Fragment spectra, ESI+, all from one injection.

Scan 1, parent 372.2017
74.097 100 C4H12N+
88.040 35 C3H6NO2+
95.086 15 C7H11+
203.106 15
175.112 11 C12H15O+
57.071 10 C4H9+
101.060 9 C5H9O2+
354.190 7
266.102 7
217.915 6
114.092 6 C6H12NO+
217.890 6
202.123 6 C13H16NO+
133.101 6 C10H13+
294.172 5
319.117 5
173.096 5
337.090 5
69.070 4 C5H9+
99.044 4 C5H7O2+
230.119 4
98.060 4 C5H8NO+
Result: C18H30NO7+; most likely C18H29NO7 as [M+H]+. No structure assigned. Retention time: 3.0 min.

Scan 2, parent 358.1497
74.097 100
148.112 35
57.071 10 C4H9+
323.112 6
277.107 5
110.060 5
295.118 4 C15H19O6+ (CH5NO2 lost)
109.065 4 C7H9O+
263.088 4
305.101 4
159.081 4
102.055 3
259.096 3
87.045 3
148.076 3
105.071 3
119.086 3
107.086 3
173.096 3
111.044 3
147.080 3
231.101 3
Result: Best ion formula, uncertain: C16H24NO8+. Retention time: 2.9 min.

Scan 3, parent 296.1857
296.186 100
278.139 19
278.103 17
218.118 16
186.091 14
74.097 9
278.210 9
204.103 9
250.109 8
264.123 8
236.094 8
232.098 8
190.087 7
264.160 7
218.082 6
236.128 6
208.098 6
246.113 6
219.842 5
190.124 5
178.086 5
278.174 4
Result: Best ion formula, uncertain: C16H26NO4+. Retention time: 2.7 min.

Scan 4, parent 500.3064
74.097 100 C4H12N+
89.060 51 C4H9O2+
87.045 30 C4H7O2+
133.086 23 C6H13O3+
99.044 20 C5H7O2+
111.044 20 C6H7O2+
69.034 18 C4H5O+
217.910 15
155.070 13 C8H11O3+
455.250 11 C20H39O11+ (C2H7N lost)
57.071 10 C4H9+
83.050 9 C5H7O+
195.124 7 C8H19O5+
81.034 6 C5H5O+
70.066 6 C4H8N+
151.096 5 C6H15O4+
73.029 5 C3H5O2+
177.112 5 C8H17O4+
257.078 5
73.084 5
398.788 5
95.049 5 C6H7O+
Result: Best ion formula, uncertain: C22H46NO11+. Retention time: 3.0 min.

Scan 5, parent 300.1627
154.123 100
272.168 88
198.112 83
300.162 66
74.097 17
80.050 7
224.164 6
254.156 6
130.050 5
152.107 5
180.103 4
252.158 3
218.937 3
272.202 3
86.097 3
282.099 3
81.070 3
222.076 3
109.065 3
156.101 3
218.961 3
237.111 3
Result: Losses from the precursor: CO to 272.168. Ranked ion formulas (unconfirmed): C15H26NO3S+ 0.90. The first would be C15H25NO3S as [M+H]+. Under C15H26NO3S+: main product ions: 272.168 C14H26NO2S+, 224.164 C13H22NO2+, 198.112 C10H16NO3+, 154.123 C9H16NO+, 152.107 C9H14NO+, 130.050 C5H8NO3+, 80.050 C5H6N+, 74.097 C4H12N+. Retention time: 3.0 min.

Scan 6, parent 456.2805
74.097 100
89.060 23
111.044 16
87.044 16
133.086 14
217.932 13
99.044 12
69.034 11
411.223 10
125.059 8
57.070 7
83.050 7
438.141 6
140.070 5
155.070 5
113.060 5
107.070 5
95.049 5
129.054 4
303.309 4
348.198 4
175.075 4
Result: Losses from the precursor: C2H7N to 411.223. Ranked ion formulas (unconfirmed): C20H42NO10+ 0.73. Under C20H42NO10+: fragment formulas: 411.223 C18H35O10+, 155.070 C8H11O3+, 133.086 C6H13O3+, 129.054 C6H9O3+, 113.060 C6H9O2+, 111.044 C6H7O2+, 107.070 C4H11O3+, 99.044 C5H7O2+, 95.049 C6H7O+, 89.060 C4H9O2+, 87.044 C4H7O2+, 83.050 C5H7O+, 69.034 C4H5O+, 57.070 C4H9+. Retention time: 2.8 min.

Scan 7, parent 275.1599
86.097 100 C5H12N+
146.118 39 C7H16NO2+
84.045 30 C4H6NO+
102.092 25 C5H12NO+
201.123 24 C9H17N2O3+ (C3H6O2 lost)
243.112 21
229.084 18
201.090 18
215.107 18
157.102 17
159.081 17 C11H11O+
187.112 17
187.076 16
173.096 16
84.081 15 C5H10N+
257.088 15
143.086 14 C11H11+
131.086 13 C10H11+
159.117 12
229.124 12
105.070 12 C8H9+
145.101 12 C11H13+
Result: Best ion formula, uncertain: C12H23N2O5+. Retention time: 2.8 min.

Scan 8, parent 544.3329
89.060 100 C4H9O2+
74.097 75
87.045 62 C4H7O2+
133.086 52 C6H13O3+
99.045 36 C5H7O2+
111.044 29 C6H7O2+
155.070 23 C8H11O3+
69.034 22 C4H5O+
499.272 15
177.112 13 C8H17O4+
83.050 13 C5H7O+
129.055 10 C6H9O3+
57.070 8 C4H9+
125.060 8 C7H9O2+
73.029 8 C3H5O2+
195.123 8 C8H19O5+
131.071 7 C6H11O3+
175.097 7 C8H15O4+
173.082 7 C8H13O4+
287.149 6 C14H23O6+
199.096 6
95.049 6 C6H7O+
Result: Best ion formula, uncertain: C24H50NO12+. Retention time: 3.3 min.

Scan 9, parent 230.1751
174.113 100 C8H16NO3+ (*OC(=O)N1CCCCC1CCO)
130.123 42 C7H16NO+ (*N1CCCCC1CCO)
112.112 34 C7H14N+
230.175 17 precursor
84.081 4
95.086 4
57.070 2
198.092 2
171.054 1
71.050 1
70.066 1
202.123 1
113.097 1
Result: Likely Icaridin, CCC(C)OC(=O)N1CCCCC1CCO (C12H23NO3, [M+H]+). Retention time: 3.3 min.
Candidates for C12H23NO3 [M+H]+, with the chance of each: Icaridin, CCC(C)OC(=O)N1CCCCC1CCO, p=0.81; not listed, p=0.19

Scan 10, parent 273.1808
114.092 100 C6H12NO+
202.062 21
185.096 20
227.107 18
111.044 18 C6H7O2+
157.101 17 C12H13+
199.111 17
246.051 16
213.091 15
100.112 14 C6H14N+
255.110 14
171.081 14
199.075 12
143.086 12 C11H11+
171.117 11
96.081 10 C6H10N+
173.096 10 C12H13O+
145.102 9 C11H13+
185.133 9
183.116 9
227.144 9
231.102 8
Result: Best ion formula, uncertain: C13H25N2O4+. Retention time: 3.2 min.

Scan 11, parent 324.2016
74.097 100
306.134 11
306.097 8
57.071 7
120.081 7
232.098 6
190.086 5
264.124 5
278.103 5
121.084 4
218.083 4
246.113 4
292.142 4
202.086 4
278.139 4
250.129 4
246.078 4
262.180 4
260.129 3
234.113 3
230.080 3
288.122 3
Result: By mass alone: 120.081 C8H10N+, 74.097 C4H12N+, 57.071 C4H9+. Ranked ion formulas (unconfirmed): C14H30NO7+ 0.24. Retention time: 3.2 min.

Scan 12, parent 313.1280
176.057 100
295.092 58
120.045 42
74.097 27
175.076 26 C11H11O2+
189.091 26 C12H13O2+
119.086 25 C9H11+
156.102 24
277.074 23
219.057 20
165.055 19 C9H9O3+
161.096 19 C11H13O+
133.065 18 C9H9O+
151.075 17 C9H11O2+
105.070 17 C8H9+
163.075 17 C10H11O2+
203.107 17 C13H15O2+
83.050 17 C5H7O+
93.070 17 C7H9+
149.059 16 C9H9O2+
221.080 16
161.060 16 C10H9O2+
Result: C15H21O7+; most likely C15H20O7 as [M+H]+. No structure assigned. Retention time: 2.9 min.
Candidates for C15H20O7 [M+H]+, with the chance of each: Nivalenol, CC1=CC2OC3C(O)C(O)C(C)(C34CO4)C2(CO)C(O)C1=O, p=0.24; not listed, p=0.76

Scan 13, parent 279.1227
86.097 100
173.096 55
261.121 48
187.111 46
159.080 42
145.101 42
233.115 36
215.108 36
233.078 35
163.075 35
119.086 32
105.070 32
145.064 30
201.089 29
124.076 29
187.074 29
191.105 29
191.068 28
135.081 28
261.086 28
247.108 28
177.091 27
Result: Losses from the precursor: CH2O2 + H2O to 215.108. By mass alone: 173.096 C12H13O+, 159.080 C11H11O+, 135.081 C9H11O+, 124.076 C7H10NO+, 119.086 C9H11+, 105.070 C8H9+, 86.097 C5H12N+. Possible markers: 86.097 (leucine or isoleucine immonium). Retention time: 3.0 min.

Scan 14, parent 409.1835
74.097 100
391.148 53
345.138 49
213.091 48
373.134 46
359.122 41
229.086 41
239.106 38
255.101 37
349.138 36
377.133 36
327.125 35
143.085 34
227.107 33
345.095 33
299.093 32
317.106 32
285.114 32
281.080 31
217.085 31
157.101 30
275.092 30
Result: By mass alone: 74.097 C4H12N+. Retention time: 2.8 min.

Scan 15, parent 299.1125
196.097 100
164.070 72
221.080 45
193.085 40
175.076 39 C11H11O2+
119.086 34 C9H11+
147.080 34 C10H11O+
161.096 31 C11H13O+
235.093 29
207.102 26 C12H15O3+ (C2H4O4 lost)
123.081 26 C8H11O+
179.070 25 C10H11O3+
151.076 25 C9H11O2+
109.065 25 C7H9O+
107.086 25 C8H11+
189.092 24 C12H13O2+
105.070 24 C8H9+
161.060 23 C10H9O2+
135.081 23 C9H11O+
165.091 22 C10H13O2+
93.070 21 C7H9+
131.086 21 C10H11+
Result: Best ion formula, uncertain: C14H19O7+. Another ion of the same compound would help confirm this. Retention time: 3.4 min.

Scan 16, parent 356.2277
74.097 100
117.055 56 C5H9O3+
89.060 23 C4H9O2+
59.050 15 C3H7O+
338.123 14
133.086 10 C6H13O3+
278.103 10
320.115 9
293.101 8
57.071 8 C4H9+
321.133 8
282.171 7
292.120 7
232.098 7
124.076 7
260.092 7
161.096 6 C11H13O+
109.065 6 C7H9O+
189.091 6 C12H13O2+
274.109 6
234.112 6
218.082 6
Result: Best ion formula, uncertain: C15H34NO8+. This spectrum alone may not be enough to confirm it. Retention time: 2.9 min.

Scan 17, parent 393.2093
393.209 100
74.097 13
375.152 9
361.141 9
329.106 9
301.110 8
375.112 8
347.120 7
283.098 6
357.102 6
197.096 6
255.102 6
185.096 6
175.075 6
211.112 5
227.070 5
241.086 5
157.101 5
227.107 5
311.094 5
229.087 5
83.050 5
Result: Composition C16H34NaO9+; not identified further. Another ion of the same compound would help confirm this. Retention time: 2.9 min.

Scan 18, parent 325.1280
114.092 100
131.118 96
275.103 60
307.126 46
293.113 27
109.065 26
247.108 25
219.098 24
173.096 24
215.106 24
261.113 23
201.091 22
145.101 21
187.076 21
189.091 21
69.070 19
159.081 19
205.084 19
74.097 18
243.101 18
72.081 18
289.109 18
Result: C16H21O7+; most likely C16H20O7 as [M+H]+. No structure assigned. Retention time: 3.0 min.

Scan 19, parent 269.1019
223.096 100
177.091 56 C11H13O2+ (C2H4O4 lost)
205.086 52 C12H13O3+ (CH2O2 + H2O lost)
163.075 29 C10H11O2+
149.096 25 C10H13O+
195.099 22
149.059 22 C9H9O2+
137.060 21 C8H9O2+
135.080 20 C9H11O+
83.050 19 C5H7O+
133.101 19 C10H13+
191.069 18
159.080 17 C11H11O+
107.086 17 C8H11+
109.065 16 C7H9O+
111.044 16 C6H7O2+
161.095 15
105.070 15 C8H9+
121.065 14 C8H9O+
209.080 14 C11H13O4+ (C2H4O2 lost)
181.086 14 C10H13O3+ (C3H4O3 lost)
153.091 13 C9H13O2+
Result: C13H17O6+; most likely C13H16O6 as [M+H]+. No structure assigned. Retention time: 3.0 min.

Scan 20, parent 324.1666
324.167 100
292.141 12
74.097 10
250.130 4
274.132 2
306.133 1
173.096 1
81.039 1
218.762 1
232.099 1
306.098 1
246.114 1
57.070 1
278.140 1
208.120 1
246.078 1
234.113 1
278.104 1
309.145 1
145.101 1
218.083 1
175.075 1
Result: Losses from the precursor: CH4O to 292.141. By mass alone: 74.097 C4H12N+, 57.070 C4H9+. Retention time: 3.1 min.

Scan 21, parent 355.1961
117.055 100 C5H9O3+
59.050 46 C3H7O+
89.060 35 C4H9O2+
74.097 22
133.086 11 C6H13O3+
173.096 11 C12H13O+
203.107 10
109.065 10 C7H9O+
337.137 10
189.091 10 C12H13O2+
291.125 10
159.081 10 C11H11O+
355.193 10 precursor
164.071 10
175.076 10 C11H11O2+
213.091 9
231.102 9
187.112 9 C13H15O+
245.118 9
177.092 9 C11H13O2+
217.087 8
149.060 8 C9H9O2+
Result: [M+H]+ of C15H30O9; a weak lead is COC(=O)COCCOCCOCCOCCOCCOCCO or something close to it. Retention time: 3.3 min.
Candidates for C15H30O9 [M+H]+, with the chance of each: COC(=O)COCCOCCOCCOCCOCCOCCO, p=0.41; O=C(O)CCOCCOCCOCCOCCOCCOCCO, p=0.06; not listed, p=0.53

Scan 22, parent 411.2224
89.060 100 C4H9O2+
87.045 76 C4H7O2+
69.034 51 C4H5O+
111.044 47 C6H7O2+
99.044 31 C5H7O2+
133.086 30 C6H13O3+
83.050 29 C5H7O+
74.097 17
155.070 15 C8H11O3+
131.070 13 C6H11O3+
125.060 12 C7H9O2+
95.049 9 C6H7O+
393.122 9
301.108 8
411.219 7 precursor
241.085 7
393.171 6
175.077 6 C11H11O2+
203.106 6
137.060 6 C8H9O2+
213.090 6
227.107 6
Result: C18H35O10+; most likely C18H34O10 as [M+H]+. No structure assigned. Retention time: 2.8 min.
Candidates for C18H34O10 [M+H]+, with the chance of each: OCCOCCOCCOC1COC2C(OCCOCCOCCO)COC12 (in silico), p=0.10; not listed, p=0.90

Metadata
Source given for the study: environmental samples
MS platform: Q Exactive HF
Preparation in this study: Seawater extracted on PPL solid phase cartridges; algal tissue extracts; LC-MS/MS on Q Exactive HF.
Extract: PPL solid phase extraction
Material: seawater dissolved organic matter
Water position: Mid_water
Setting: kelp forest site 1
Title: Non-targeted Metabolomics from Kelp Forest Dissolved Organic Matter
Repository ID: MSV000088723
